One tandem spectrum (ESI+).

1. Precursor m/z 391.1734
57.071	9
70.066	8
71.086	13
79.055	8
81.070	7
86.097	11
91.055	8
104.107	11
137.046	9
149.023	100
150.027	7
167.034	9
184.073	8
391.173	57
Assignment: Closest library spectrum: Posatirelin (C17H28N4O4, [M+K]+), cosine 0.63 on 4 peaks; too weak to name it. By mass alone: 104.107 C5H14NO+, 91.055 C7H7+, 86.097 C5H12N+, 81.070 C6H9+, 79.055 C6H7+, 71.086 C5H11+, 70.066 C4H8N+, 57.071 C4H9+. Retention time: 137 s.

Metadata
Sample origin: Mus musculus
Mass spectrometer: Q Exactive
Extract: methanol-water (1:1)
Latitude and longitude as deposited: 35.19 N, 97.44 W
Material: heart slices
Method: C8 column, positive mode, Q Exactive
Data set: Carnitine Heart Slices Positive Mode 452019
